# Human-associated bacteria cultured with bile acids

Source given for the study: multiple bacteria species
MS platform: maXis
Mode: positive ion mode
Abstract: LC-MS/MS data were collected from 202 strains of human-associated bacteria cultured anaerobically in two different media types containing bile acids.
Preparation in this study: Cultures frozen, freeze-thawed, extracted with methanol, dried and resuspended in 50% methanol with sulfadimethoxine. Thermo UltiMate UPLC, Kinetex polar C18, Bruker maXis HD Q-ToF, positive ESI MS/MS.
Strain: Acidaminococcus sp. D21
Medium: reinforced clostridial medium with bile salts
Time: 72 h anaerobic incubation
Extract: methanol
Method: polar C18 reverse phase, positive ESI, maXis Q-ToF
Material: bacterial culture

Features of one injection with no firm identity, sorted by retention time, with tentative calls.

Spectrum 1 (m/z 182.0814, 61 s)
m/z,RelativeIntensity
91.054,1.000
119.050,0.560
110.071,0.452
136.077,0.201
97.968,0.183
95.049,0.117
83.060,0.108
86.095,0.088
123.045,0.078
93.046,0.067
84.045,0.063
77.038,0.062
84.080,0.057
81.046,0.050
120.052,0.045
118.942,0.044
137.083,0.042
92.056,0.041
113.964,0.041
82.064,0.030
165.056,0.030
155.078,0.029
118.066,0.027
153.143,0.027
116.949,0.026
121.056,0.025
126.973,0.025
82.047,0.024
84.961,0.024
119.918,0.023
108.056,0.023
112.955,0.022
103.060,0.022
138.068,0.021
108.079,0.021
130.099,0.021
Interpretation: C9H12NO3+; most likely C9H11NO3 as [M+H]+. No structure assigned. Class: Carboxylic acids and derivatives.
Peak formulas, by exact mass: 77.038 = C6H5+ loss of C3H7NO3; 84.045 = C4H6NO+ loss of C5H6O2; 84.080 = C5H10N+ loss of C4H2O3; 91.054 = C7H7+ loss of C2H5NO3; 95.049 = C6H7O+ loss of C3H5NO2; 119.050 = C8H7O+ loss of CH5NO2; 136.077 = C8H10NO+ loss of CH2O2
Structure candidates for C9H11NO3 [M+H]+, most likely first: Tyrosine, NC(Cc1ccc(O)cc1)C(=O)O (0.36); o-Tyrosine, NC(Cc1ccccc1O)C(=O)O (0.10); other (0.54)

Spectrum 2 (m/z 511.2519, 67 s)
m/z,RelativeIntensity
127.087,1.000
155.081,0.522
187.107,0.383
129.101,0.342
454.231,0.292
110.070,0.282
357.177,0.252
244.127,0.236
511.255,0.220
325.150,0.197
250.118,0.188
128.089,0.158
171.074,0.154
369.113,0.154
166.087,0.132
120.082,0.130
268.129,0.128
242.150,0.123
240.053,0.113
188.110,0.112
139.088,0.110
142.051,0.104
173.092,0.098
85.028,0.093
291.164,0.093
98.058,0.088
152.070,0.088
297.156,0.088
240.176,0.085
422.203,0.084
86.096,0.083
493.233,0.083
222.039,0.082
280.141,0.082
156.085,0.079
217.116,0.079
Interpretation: [M+H]+ of C22H34N6O8; a weak lead is CC(NC(=O)C1CCCN1C(=O)CNC(=O)C1CC(O)CN1C(=O)C1CCCN1C(=O)CN)C(=O)O or something close to it. Class: Polypeptides. A better scan would help confirm this.
Peak formulas, by exact mass: 85.028 = C4H5O2+; 86.096 = C5H12N+; 110.070 = C5H8N3+; 120.082 = C8H10N+; 127.087 = C6H11N2O+; 142.051 = C6H8NO3+; 152.070 = C8H10NO2+; 155.081 = C7H11N2O2+; 166.087 = C9H12NO2+; 171.074 = C5H9N5O2+•; 173.092 = C7H13N2O3+; 187.107 = C8H15N2O3+; 222.039 = C10H8NO5+; 240.053 = C13H8N2O3+•; 240.176 = C17H22N+; 242.150 = C11H20N3O3+; 244.127 = C8H16N6O3+•; 250.118 = C12H16N3O3+; 268.129 = C12H18N3O4+; 280.141 = C12H18N5O3+; 297.156 = C13H21N4O4+; 325.150 = C14H21N4O5+ loss of C8H14N2O3; 357.177 = C15H25N4O6+ loss of C7H10N2O2; 369.113 = C13H17N6O7+ loss of C9H18O; 422.203 = C19H28N5O6+ loss of C3H7NO2; 454.231 = C20H32N5O7+ loss of C2H3NO; 511.255 = C22H35N6O8+ precursor
Structure candidates for C22H34N6O8 [M+H]+, most likely first: CC(NC(=O)C1CCCN1C(=O)CNC(=O)C1CC(O)CN1C(=O)C1CCCN1C(=O)CN)C(=O)O (0.39); other (0.61)

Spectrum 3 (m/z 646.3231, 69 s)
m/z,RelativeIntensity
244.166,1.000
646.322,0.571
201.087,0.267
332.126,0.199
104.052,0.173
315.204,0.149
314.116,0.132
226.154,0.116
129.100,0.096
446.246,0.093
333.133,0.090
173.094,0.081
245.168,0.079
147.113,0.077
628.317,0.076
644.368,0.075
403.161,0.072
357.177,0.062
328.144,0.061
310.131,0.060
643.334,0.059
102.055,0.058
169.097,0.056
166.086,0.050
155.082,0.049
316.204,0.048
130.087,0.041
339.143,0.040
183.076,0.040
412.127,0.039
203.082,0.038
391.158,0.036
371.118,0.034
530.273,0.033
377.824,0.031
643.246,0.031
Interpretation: [M+H]+ of C27H47N7O9S; probably CSCCC(NC(=O)C(C)NC(=O)C(N)CCC(=O)O)C(=O)NC(C)C(=O)N1CCCC1C(=O)NC(CCCCN)C(=O)O or a near isomer. Class: Polypeptides.
Peak formulas, by exact mass: 102.055 = C4H8NO2+; 104.052 = C4H10NS+; 147.113 = C6H15N2O2+; 155.082 = C7H11N2O2+; 166.086 = C9H12NO2+; 169.097 = C8H13N2O2+; 244.166 = C11H22N3O3+; 315.204 = C14H27N4O4+; 357.177 = C15H25N4O6+; 403.161 = C11H27N6O8S+; 446.246 = C24H36N3O3S+; 646.322 = C27H48N7O9S+ precursor
Structure candidates for C27H47N7O9S [M+H]+, most likely first: CSCCC(NC(=O)C(C)NC(=O)C(N)CCC(=O)O)C(=O)NC(C)C(=O)N1CCCC1C(=O)NC(CCCCN)C(=O)O (0.70); other (0.30)

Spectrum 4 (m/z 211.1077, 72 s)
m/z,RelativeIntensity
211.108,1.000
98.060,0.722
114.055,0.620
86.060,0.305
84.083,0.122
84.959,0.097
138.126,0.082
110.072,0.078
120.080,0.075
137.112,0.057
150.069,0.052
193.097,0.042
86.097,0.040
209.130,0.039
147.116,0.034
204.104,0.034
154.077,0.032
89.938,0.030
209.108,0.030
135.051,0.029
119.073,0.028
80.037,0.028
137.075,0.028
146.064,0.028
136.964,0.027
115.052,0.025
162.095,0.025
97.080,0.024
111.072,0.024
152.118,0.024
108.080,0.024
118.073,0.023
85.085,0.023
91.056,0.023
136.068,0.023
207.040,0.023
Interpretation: [M+H]+ of C10H14N2O3; a weak lead is Cyclic-Pro-hyp, O=C1C2CC(O)CN2C(=O)C2CCCN12 or something close to it. Class: Carboxylic acids and derivatives.
Peak formulas, by exact mass: 86.060 = C4H8NO+ loss of C6H7NO2; 86.097 = C5H12N+ loss of C5H3NO3; 98.060 = C5H8NO+ loss of C5H7NO2; 114.055 = C5H8NO2+ loss of C5H7NO; 120.080 = C8H10N+ loss of C2H5NO3; 193.097 = C10H13N2O2+ loss of H2O; 211.108 = C10H15N2O3+ precursor
Structure candidates for C10H14N2O3 [M+H]+, most likely first: Cyclic-Pro-hyp, O=C1C2CC(O)CN2C(=O)C2CCCN12 (0.61); other (0.39)

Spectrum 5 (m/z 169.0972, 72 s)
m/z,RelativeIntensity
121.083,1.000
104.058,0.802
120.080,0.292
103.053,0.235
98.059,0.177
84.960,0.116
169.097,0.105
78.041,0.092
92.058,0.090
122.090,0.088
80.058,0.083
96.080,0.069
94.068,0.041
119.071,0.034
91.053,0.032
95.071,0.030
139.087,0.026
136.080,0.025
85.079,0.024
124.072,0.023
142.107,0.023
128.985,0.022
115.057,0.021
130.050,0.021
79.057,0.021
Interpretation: Tentative composition C8H13N2O2+.

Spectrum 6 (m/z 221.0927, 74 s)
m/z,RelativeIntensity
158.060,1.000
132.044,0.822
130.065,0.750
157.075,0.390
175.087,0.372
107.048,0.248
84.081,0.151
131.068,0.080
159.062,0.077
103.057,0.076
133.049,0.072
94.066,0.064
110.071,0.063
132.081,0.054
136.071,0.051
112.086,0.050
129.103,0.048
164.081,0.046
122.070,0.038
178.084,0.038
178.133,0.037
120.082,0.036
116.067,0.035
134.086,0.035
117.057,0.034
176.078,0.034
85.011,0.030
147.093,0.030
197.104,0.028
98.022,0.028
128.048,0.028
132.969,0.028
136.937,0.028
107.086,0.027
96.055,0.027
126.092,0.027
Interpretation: Tentatively Oxindolylalanine, NC(CC1C(=O)Nc2ccccc21)C(=O)O (C11H12N2O3, [M+H]+).
Peak formulas, by exact mass: 84.081 = C5H10N+ loss of C6H3NO3; 130.065 = C9H8N+ loss of C2H5NO3; 132.044 = C8H6NO+ loss of C3H7NO2; 132.081 = C9H10N+ loss of C2H3NO3; 157.075 = C10H9N2+ loss of CH2O2 + H2O; 158.060 = C10H8NO+ loss of CH5NO2; 175.087 = C10H11N2O+ loss of CH2O2
Structure candidates for C11H12N2O3 [M+H]+, most likely first: Oxindolylalanine, NC(CC1C(=O)Nc2ccccc21)C(=O)O (0.55); other (0.45)

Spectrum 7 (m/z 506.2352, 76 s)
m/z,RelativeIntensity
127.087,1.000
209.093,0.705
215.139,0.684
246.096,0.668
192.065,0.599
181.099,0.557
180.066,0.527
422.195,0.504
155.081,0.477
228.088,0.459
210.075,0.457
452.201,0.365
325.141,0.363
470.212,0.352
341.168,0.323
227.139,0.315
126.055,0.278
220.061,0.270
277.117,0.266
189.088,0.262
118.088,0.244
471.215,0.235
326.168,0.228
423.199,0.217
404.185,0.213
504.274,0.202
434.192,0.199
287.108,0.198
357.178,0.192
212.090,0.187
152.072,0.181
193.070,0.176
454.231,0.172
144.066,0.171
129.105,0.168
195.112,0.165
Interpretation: Tentative composition C21H36N3O11+. A better scan would help confirm this.
Peak formulas, by exact mass: 126.055 = C6H8NO2+; 127.087 = C6H11N2O+; 144.066 = C6H10NO3+; 155.081 = C7H11N2O2+; 180.066 = C9H10NO3+; 189.088 = C7H13N2O4+; 192.065 = C10H10NO3+; 195.112 = C10H15N2O2+; 209.093 = C10H13N2O3+; 210.075 = C10H12NO4+; 215.139 = C10H19N2O3+; 220.061 = C11H10NO4+; 227.139 = C11H19N2O3+; 228.088 = C13H12N2O2+•; 246.096 = C10H16NO6+; 277.117 = C14H17N2O4+; 287.108 = C8H19N2O9+; 357.178 = C17H27NO7+•; 404.185 = C13H30N3O11+ loss of C8H6; 434.192 = C21H28N3O7+ loss of H8O4; 452.201 = C21H30N3O8+ loss of 3 H2O; 470.212 = C21H32N3O9+ loss of 2 H2O

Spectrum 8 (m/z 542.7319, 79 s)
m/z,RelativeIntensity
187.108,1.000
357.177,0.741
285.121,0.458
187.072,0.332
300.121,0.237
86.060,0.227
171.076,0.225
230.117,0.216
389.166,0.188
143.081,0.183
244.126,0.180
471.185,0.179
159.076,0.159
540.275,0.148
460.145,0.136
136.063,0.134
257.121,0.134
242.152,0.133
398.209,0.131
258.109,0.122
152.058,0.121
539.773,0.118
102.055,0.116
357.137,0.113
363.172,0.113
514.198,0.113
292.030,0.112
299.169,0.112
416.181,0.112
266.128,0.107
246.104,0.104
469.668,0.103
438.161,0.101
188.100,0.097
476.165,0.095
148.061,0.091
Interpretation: Small ions: 171.076 C7H11N2O3+, 159.076 C6H11N2O3+, 143.081 C6H11N2O2+, 102.055 C4H8NO2+, 86.060 C4H8NO+.

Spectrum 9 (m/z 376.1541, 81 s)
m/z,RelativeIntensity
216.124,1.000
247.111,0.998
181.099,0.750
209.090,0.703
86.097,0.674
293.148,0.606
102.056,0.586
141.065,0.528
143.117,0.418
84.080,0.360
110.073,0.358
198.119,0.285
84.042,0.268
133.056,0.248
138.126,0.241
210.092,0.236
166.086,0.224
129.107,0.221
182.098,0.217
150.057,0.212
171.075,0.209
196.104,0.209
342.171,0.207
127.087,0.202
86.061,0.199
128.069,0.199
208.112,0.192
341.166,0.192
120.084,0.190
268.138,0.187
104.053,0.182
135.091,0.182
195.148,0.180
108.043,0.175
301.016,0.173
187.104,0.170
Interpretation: Losses from the precursor: C5H7NO3 to 247.111. Small ions: 127.087 C6H11N2O+, 86.097 C5H12N+, 86.061 C4H8NO+, 84.080 C5H10N+. Possible markers: 86.097 (leucine or isoleucine immonium), 84.080 (lysine or pipecolate immonium).

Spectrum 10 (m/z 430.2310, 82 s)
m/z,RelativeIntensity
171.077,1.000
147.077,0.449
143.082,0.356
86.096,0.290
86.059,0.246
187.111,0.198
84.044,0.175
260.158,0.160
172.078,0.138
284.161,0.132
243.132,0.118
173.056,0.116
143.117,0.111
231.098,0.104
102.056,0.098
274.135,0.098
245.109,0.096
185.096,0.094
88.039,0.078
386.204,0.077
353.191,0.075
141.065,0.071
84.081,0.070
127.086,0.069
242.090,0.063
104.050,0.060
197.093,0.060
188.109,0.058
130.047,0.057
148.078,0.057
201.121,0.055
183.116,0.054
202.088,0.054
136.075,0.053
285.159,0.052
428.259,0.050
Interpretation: C18H32N5O7+; most likely C18H31N5O7 as [M+H]+. No structure assigned. A better scan would help confirm this.
Peak formulas, by exact mass: 84.044 = C4H6NO+; 84.081 = C5H10N+; 86.059 = C4H8NO+; 86.096 = C5H12N+; 88.039 = C3H6NO2+; 102.056 = C4H8NO2+; 104.050 = C7H6N+; 127.086 = C6H11N2O+; 136.075 = C8H10NO+; 141.065 = C6H9N2O2+; 143.082 = C6H11N2O2+; 147.077 = C5H11N2O3+; 171.077 = C7H11N2O3+; 173.056 = C6H9N2O4+; 183.116 = C14H15+; 185.096 = C13H13O+; 187.111 = C13H15O+; 197.093 = C9H13N2O3+; 231.098 = C9H15N2O5+ loss of C9H17N3O2; 245.109 = C5H17N4O7+ loss of C13H15N; 274.135 = C6H20N5O7+ loss of C12H12; 284.161 = C13H22N3O4+ loss of C5H10N2O3; 285.159 = C17H21N2O2+ loss of CH11N3O5; 386.204 = C16H28N5O6+ loss of C2H4O

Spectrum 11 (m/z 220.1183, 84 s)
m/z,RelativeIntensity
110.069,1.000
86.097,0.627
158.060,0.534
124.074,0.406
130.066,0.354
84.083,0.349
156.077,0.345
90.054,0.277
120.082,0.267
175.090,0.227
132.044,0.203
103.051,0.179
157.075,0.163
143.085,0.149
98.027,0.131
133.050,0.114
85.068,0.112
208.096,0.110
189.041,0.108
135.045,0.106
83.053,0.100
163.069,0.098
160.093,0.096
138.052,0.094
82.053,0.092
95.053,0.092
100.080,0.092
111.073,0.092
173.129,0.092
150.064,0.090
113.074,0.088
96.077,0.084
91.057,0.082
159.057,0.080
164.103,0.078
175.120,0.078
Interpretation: Tentative composition C9H18NO5+. Some main peaks are unassigned, so the spectrum may be mixed.

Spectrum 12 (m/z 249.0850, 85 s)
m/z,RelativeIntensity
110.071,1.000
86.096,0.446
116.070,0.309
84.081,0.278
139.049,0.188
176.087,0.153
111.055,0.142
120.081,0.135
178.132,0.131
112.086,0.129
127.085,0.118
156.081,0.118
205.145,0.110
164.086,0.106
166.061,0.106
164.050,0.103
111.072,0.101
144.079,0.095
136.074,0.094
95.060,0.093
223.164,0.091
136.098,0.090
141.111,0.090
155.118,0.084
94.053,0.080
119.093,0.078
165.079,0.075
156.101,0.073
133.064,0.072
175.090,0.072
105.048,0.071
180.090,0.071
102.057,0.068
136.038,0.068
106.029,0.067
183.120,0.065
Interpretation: Tentative composition C10H14N2NaO4+.

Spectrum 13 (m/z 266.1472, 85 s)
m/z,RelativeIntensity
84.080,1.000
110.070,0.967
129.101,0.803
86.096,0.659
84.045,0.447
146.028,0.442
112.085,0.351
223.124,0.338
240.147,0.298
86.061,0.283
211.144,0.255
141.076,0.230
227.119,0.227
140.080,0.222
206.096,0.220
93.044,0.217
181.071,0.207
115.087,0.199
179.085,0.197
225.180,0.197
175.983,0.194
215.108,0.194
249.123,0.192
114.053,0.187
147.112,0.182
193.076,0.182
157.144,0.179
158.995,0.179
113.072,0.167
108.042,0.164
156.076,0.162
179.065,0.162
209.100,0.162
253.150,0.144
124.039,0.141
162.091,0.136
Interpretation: Small ions: 157.144 C7H17N4+, 156.076 C6H10N3O2+, 115.087 C5H11N2O+, 113.072 C5H9N2O+, 86.096 C5H12N+, 86.061 C4H8NO+, 84.045 C4H6NO+. Possible markers: 86.096 (leucine or isoleucine immonium), 84.045 (glutamate or glutamine fragment).

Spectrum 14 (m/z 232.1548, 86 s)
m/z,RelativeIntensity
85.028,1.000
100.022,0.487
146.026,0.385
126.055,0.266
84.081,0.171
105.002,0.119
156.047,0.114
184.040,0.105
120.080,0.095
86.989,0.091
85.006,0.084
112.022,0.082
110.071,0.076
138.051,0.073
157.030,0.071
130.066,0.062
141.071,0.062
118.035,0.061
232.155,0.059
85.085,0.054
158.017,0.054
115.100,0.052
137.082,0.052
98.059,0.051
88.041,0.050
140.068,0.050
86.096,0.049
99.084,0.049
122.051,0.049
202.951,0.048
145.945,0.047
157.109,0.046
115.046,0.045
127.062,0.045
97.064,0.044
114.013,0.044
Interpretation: Tentative composition C11H22NO4+.
Peak formulas, by exact mass: 84.081 = C5H10N+ loss of C6H12O4; 85.028 = C4H5O2+ loss of C7H17NO2; 86.096 = C5H12N+ loss of C6H10O4; 97.064 = C6H9O+ loss of C5H13NO3; 98.059 = C5H8NO+ loss of C6H14O3; 120.080 = C8H10N+ loss of C3H12O4; 126.055 = C6H8NO2+ loss of C5H14O2; 137.082 = C5H13O4+ loss of C6H9N; 232.155 = C11H22NO4+ precursor

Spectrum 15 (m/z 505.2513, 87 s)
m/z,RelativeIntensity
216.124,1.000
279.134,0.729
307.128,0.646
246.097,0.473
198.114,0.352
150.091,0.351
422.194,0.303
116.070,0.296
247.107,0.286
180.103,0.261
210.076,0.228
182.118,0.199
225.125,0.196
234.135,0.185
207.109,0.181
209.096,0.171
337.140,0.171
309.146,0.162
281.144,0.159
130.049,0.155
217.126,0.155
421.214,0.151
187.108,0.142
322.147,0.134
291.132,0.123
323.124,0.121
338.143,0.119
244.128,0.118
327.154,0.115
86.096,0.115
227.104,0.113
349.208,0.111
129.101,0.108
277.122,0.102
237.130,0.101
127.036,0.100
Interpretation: Small ions: 116.070 C5H10NO2+, 86.096 C5H12N+.

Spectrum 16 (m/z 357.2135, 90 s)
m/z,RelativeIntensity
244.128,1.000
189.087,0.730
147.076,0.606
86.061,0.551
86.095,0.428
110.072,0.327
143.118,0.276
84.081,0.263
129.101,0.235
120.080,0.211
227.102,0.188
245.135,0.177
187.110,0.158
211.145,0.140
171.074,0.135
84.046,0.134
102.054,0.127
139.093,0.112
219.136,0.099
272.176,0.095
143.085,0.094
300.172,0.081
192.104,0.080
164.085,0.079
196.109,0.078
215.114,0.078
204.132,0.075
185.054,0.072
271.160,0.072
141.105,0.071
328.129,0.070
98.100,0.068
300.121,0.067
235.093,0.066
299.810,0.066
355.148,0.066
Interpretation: [M+H]+ of C16H28N4O5; a weak lead is Ile-Pro-Gln, CCC(C)C(N)C(=O)N1CCCC1C(=O)NC(CCC(N)=O)C(=O)O or something close to it. A better scan would help confirm this.
Peak formulas, by exact mass: 84.081 = C5H10N+; 86.095 = C5H12N+; 120.080 = C8H10N+; 129.101 = C6H13N2O+; 143.085 = C11H11+; 143.118 = C7H15N2O+; 147.076 = C5H11N2O3+; 187.110 = C11H13N3+•; 189.087 = C7H13N2O4+ loss of C9H16N2O; 196.109 = C9H14N3O2+ loss of C7H15NO3; 211.145 = C11H19N2O2+ loss of C5H10N2O3; 215.114 = C8H15N4O3+ loss of C8H14O2; 227.102 = C10H15N2O4+ loss of C6H14N2O; 244.128 = C10H18N3O4+ loss of C6H11NO
Structure candidates for C16H28N4O5 [M+H]+, most likely first: Ile-Pro-Gln, CCC(C)C(N)C(=O)N1CCCC1C(=O)NC(CCC(N)=O)C(=O)O (0.35); Leu-Pro-Gln, CC(C)CC(N)C(=O)N1CCCC1C(=O)NC(CCC(N)=O)C(=O)O (0.18); other (0.47)
